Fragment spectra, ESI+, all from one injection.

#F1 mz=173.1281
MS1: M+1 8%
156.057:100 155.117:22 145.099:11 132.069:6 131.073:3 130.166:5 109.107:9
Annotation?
Tentative composition C8H17N2O2+. A better scan would help confirm this. Much of the strong signal is not assigned to this ion. It comes off at 12.2 min. Energy setting: 35.

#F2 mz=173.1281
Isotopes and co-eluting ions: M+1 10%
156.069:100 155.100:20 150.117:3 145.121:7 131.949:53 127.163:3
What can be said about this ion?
Tentative composition C8H17N2O2+. A better scan would help confirm this. Much of the strong signal is not assigned to this ion. It comes off at 11.8 min. Energy setting: 35.

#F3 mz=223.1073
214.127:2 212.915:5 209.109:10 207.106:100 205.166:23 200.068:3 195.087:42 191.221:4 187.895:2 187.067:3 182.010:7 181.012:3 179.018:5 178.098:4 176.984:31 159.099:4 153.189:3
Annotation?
The ion is C11H15N2O3+. Another ion of the same compound would help confirm this. Much of the strong signal is not assigned to this ion. It comes off at 12.3 min. Energy setting: 35.

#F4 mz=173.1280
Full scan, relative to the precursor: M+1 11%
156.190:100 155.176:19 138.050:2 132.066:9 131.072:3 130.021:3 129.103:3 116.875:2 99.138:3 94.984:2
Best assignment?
Tentative composition C8H17N2O2+. A better scan would help confirm this. Much of the strong signal is not assigned to this ion. It comes off at 12.2 min. Energy setting: 35.

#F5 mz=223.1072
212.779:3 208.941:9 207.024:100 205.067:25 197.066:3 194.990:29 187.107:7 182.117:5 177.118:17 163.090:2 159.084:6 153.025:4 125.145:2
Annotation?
Tentative composition C11H15N2O3+. Another ion of the same compound would help confirm this. Much of the strong signal is not assigned to this ion. It comes off at 12.2 min. Energy setting: 35.

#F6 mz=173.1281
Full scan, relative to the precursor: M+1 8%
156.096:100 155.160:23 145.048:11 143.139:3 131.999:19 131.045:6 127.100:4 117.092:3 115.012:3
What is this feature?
The ion is C8H17N2O2+. A better scan would help confirm this. Much of the strong signal is not assigned to this ion. It comes off at 12.1 min. Energy setting: 35.

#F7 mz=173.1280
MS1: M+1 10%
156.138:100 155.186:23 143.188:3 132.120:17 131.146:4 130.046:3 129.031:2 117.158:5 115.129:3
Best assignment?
The ion is C8H17N2O2+. A better scan would help confirm this. Much of the strong signal is not assigned to this ion. It comes off at 12.1 min. Energy setting: 35.

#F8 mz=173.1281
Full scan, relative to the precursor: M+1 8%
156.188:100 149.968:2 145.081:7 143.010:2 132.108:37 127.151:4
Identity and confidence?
Tentative composition C8H17N2O2+. A better scan would help confirm this. Much of the strong signal is not assigned to this ion. It comes off at 11.8 min. Energy setting: 35.

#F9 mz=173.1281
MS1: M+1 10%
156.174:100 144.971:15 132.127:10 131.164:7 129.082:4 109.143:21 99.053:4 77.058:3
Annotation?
Tentative composition C8H17N2O2+. A better scan would help confirm this. Much of the strong signal is not assigned to this ion. It comes off at 12.2 min. Energy setting: 35.

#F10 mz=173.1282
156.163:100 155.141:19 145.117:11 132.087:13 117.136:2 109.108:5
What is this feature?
Tentative composition C8H17N2O2+. A better scan would help confirm this. Much of the strong signal is not assigned to this ion. It comes off at 12.0 min. Energy setting: 35.

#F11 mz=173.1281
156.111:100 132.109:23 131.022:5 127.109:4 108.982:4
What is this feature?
Tentative composition C8H17N2O2+. A better scan would help confirm this. Much of the strong signal is not assigned to this ion. It comes off at 11.9 min. Energy setting: 35.

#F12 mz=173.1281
156.101:100[C8H14NO2+ loss of NH3] 155.181:19 132.062:26 127.069:2 116.963:2 109.053:3
Annotation?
Tentative composition C8H17N2O2+. It comes off at 11.9 min. Energy setting: 35.

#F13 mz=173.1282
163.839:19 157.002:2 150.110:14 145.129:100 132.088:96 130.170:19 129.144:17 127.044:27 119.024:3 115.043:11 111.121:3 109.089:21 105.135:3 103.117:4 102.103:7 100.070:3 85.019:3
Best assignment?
The ion is C8H17N2O2+. A better scan would help confirm this. It comes off at 12.0 min. Energy setting: 35.

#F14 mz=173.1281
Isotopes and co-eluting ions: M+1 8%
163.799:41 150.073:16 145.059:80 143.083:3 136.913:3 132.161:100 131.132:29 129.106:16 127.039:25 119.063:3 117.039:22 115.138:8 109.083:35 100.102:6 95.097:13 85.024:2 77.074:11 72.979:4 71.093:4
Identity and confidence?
The ion is C8H17N2O2+. A better scan would help confirm this. Much of the strong signal is not assigned to this ion. It comes off at 12.3 min. Energy setting: 35.

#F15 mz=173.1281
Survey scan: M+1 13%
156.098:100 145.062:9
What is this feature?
The ion is C8H17N2O2+. A better scan would help confirm this. It comes off at 12.1 min. Energy setting: 35.

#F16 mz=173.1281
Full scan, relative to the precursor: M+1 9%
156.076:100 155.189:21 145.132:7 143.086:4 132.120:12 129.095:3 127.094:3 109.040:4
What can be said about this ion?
Tentative composition C8H17N2O2+. A better scan would help confirm this. Much of the strong signal is not assigned to this ion. It comes off at 12.2 min. Energy setting: 35.

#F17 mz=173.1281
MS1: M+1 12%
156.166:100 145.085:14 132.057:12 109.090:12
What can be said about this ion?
The ion is C8H17N2O2+. A better scan would help confirm this. Much of the strong signal is not assigned to this ion. It comes off at 12.3 min. Energy setting: 35.

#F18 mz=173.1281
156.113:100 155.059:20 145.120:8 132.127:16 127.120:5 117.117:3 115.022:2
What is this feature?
The ion is C8H17N2O2+. A better scan would help confirm this. Much of the strong signal is not assigned to this ion. It comes off at 12.0 min. Energy setting: 35.

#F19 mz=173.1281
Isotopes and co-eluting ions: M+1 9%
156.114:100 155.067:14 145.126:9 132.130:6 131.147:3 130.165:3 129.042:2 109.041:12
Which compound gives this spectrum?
Tentative composition C8H17N2O2+. A better scan would help confirm this. Much of the strong signal is not assigned to this ion. It comes off at 12.3 min. Energy setting: 35.

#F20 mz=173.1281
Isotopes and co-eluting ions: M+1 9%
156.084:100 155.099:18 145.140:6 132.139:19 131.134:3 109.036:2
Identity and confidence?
The ion is C8H17N2O2+. A better scan would help confirm this. Much of the strong signal is not assigned to this ion. It comes off at 12.4 min. Energy setting: 35.

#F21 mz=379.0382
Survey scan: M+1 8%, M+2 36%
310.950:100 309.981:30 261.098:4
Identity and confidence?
Likely inorganic or metal-containing ion. It comes off at 12.0 min. Energy setting: 35.

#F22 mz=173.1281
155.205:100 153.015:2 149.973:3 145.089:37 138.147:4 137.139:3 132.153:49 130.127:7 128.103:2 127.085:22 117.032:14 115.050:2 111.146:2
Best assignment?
The ion is C8H17N2O2+. A better scan would help confirm this. Much of the strong signal is not assigned to this ion. It comes off at 12.0 min. Energy setting: 35.

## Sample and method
Organism listed for the study: Brassica oleracea var. capitata
MS platform: LTQ-FT (Thermo Fisher Scientific)
Sample metadata: tissue: leaf; cultivar: Hatukoi; organism: Brassica oleracea var. capitata
Title: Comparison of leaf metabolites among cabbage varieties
